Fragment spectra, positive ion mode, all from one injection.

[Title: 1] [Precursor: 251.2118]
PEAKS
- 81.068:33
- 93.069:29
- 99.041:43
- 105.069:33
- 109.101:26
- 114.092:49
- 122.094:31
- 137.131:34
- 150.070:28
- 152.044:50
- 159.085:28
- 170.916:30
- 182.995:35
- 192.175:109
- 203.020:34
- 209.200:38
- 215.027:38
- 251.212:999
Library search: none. Formula: undetermined. By mass alone: 114.092 C6H12NO+, 109.101 C8H13+, 105.069 C8H9+, 93.069 C7H9+. tR 295 s.

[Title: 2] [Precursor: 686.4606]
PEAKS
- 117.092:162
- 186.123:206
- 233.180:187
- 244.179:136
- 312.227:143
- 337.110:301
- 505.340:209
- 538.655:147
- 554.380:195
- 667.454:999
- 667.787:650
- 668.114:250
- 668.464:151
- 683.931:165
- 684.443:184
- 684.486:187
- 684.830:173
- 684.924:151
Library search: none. Formula: undetermined. By mass alone: 117.092 C6H13O2+. tR 605 s.

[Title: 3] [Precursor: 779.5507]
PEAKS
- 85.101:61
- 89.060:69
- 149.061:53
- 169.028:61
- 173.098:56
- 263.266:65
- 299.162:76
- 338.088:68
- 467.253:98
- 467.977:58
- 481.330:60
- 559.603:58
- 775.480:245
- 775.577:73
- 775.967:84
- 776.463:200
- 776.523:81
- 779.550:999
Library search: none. Formula: undetermined. By mass alone: 89.060 C4H9O2+, 85.101 C6H13+. tR 447 s.

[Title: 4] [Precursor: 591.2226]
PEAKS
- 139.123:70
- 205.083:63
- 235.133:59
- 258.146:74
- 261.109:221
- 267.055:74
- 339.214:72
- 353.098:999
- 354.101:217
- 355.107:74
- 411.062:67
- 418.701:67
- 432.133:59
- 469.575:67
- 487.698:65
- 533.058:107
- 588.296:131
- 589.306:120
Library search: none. Formula: undetermined. By mass alone: 139.123 C8H15N2+. tR 269 s.

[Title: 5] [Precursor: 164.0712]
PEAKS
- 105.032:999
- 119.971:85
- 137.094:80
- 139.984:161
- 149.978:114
Tentative composition C9H10NO2+. May be an in-source fragment. Confidence 0.69. tR 707 s.
Peaks:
105.032 C7H5O+ (loss of C2H5NO)

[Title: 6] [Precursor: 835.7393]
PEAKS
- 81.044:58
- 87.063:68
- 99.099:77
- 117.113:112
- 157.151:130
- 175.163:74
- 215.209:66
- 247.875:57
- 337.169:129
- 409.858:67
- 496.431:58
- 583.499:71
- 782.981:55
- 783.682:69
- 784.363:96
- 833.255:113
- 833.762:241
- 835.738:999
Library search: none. Formula: undetermined. By mass alone: 117.113 C4H13N4+, 81.044 C4H5N2+. tR 579 s.

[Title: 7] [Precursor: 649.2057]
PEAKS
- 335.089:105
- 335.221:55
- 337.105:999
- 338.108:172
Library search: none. Ranked ion formulas (unconfirmed): C38H33O10+, score 0.30. tR 286 s.

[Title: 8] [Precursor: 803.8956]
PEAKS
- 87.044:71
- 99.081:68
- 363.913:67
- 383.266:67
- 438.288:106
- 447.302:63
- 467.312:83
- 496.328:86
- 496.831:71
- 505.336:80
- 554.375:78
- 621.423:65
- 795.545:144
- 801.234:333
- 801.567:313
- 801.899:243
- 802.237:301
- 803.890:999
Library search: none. Formula: undetermined. By mass alone: 99.081 C6H11O+, 87.044 C4H7O2+. tR 638 s.

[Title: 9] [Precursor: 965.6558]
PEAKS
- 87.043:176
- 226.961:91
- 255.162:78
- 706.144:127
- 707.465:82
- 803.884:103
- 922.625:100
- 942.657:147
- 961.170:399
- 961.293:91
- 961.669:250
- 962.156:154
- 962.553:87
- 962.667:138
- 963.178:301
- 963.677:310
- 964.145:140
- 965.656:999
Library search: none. Formula: undetermined. By mass alone: 87.043 C4H7O2+. tR 642 s.

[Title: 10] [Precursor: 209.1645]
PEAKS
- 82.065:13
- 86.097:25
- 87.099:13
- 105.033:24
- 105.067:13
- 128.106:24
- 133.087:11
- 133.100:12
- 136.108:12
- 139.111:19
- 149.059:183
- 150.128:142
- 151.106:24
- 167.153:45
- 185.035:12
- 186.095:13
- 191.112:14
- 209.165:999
Tentative composition C12H21N2O+. The call may need more than this one scan. Confidence 0.82. tR 212 s.
Peaks:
82.065 C5H8N+
86.097 C5H12N+
105.033 C7H5O+
128.106 C7H14NO+ (loss of C5H7N)
133.100 C10H13+ (loss of C2H8N2O)
139.111 C9H15O+ (loss of C3H6N2)
150.128 C10H16N+ (loss of C2H5NO)
167.153 C10H19N2+ (loss of C2H2O)
209.165 C12H21N2O+ (precursor)

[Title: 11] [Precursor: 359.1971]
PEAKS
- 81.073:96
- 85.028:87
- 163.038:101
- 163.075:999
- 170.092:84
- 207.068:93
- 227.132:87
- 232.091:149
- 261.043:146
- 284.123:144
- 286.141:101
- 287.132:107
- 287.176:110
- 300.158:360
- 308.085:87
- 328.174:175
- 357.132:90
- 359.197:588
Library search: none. Formula: undetermined. By mass alone: 170.092 C7H12N3O2+, 85.028 C4H5O2+. tR 167 s.

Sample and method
Organism: Homo sapiens
MS platform: maXis
Preparation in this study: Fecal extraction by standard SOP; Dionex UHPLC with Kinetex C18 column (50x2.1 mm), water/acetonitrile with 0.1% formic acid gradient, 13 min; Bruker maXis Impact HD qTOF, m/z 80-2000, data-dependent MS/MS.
Sample metadata: material: feces
Project: Danone fermentation study
